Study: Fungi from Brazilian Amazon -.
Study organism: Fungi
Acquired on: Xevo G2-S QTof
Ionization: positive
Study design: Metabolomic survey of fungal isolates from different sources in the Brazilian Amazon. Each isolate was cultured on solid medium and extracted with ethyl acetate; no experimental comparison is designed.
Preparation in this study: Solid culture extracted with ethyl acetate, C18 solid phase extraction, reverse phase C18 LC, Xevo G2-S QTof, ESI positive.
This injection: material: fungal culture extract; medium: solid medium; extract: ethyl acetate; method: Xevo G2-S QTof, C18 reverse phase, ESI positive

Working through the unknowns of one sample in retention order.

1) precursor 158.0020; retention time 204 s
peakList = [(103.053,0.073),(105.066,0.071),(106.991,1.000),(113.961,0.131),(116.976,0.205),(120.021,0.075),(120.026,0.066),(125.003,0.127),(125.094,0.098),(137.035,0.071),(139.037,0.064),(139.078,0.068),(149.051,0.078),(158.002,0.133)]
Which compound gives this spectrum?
Probably not a sample metabolite as such: calcium adduct ion, CaC6H7ONa+. This scan alone may not settle the call.

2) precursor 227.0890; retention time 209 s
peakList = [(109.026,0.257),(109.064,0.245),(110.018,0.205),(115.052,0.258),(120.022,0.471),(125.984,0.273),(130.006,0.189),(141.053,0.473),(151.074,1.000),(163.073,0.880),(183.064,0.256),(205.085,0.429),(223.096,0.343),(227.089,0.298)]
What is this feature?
The ion is C11H15O5+. This scan alone may not settle the call. Much of the strong signal is not assigned to this ion.

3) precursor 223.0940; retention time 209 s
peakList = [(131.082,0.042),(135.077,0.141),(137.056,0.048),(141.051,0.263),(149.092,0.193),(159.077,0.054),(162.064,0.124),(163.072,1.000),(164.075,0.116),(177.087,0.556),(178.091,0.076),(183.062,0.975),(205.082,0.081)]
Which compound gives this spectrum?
Ion formula probably C12H15O4+. This ion alone may not settle the call. Much of the strong signal is not assigned to this ion.

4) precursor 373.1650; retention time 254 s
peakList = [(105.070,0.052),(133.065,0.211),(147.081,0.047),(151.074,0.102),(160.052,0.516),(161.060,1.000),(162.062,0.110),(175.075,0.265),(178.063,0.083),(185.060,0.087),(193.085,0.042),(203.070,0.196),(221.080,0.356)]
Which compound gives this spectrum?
Ion formula probably C21H25O6+. This scan alone may not settle the call.
Peak assignments: 105.070 = C8H9+; 133.065 = C9H9O+; 147.081 = C10H11O+; 151.074 = C9H11O2+; 161.060 = C10H9O2+; 175.075 = C11H11O2+; 185.060 = C12H9O2+; 193.085 = C11H13O3+; 203.070 = C12H11O3+; 221.080 = C12H13O4+

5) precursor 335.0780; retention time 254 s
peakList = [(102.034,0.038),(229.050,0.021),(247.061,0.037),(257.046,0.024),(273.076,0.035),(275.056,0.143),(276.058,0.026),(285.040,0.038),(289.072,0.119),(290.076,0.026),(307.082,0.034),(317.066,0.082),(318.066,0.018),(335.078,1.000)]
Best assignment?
Ion C16H15O8+, likely [M+H]+ of C16H14O8; structure open.
Peak assignments: 229.050 = C13H9O4+; 247.061 = C13H11O5+; 257.046 = C14H9O5+; 273.076 = C15H13O5+; 275.056 = C14H11O6+; 285.040 = C15H9O6+; 289.072 = C15H13O6+; 307.082 = C15H15O7+; 317.066 = C16H13O7+; 335.078 = C16H15O8+ (precursor)

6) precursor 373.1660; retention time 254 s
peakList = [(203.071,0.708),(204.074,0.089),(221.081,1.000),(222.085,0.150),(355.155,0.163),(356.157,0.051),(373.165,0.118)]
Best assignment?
Ion formula probably C21H25O6+.
Peak assignments: 203.071 = C12H11O3+; 221.081 = C12H13O4+; 355.155 = C21H23O5+; 373.165 = C21H25O6+ (precursor)

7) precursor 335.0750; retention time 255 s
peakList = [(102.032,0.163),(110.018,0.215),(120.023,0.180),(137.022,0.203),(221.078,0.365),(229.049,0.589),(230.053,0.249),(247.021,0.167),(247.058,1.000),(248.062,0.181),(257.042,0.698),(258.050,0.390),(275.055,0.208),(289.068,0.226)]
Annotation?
Ion C16H15O8+, likely [M+H]+ of C16H14O8; structure open.
Peak assignments: 137.022 = C7H5O3+; 229.049 = C13H9O4+; 247.021 = C12H7O6+; 247.058 = C13H11O5+; 257.042 = C14H9O5+; 275.055 = C14H11O6+; 289.068 = C15H13O6+

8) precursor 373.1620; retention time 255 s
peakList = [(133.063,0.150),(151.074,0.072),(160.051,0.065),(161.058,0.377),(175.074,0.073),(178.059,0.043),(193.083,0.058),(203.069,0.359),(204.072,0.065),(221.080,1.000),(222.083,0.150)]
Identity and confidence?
Ion formula probably C21H25O6+. This scan alone may not settle the call.
Peak assignments: 133.063 = C9H9O+; 151.074 = C9H11O2+; 161.058 = C10H9O2+; 175.074 = C11H11O2+; 203.069 = C12H11O3+; 221.080 = C12H13O4+
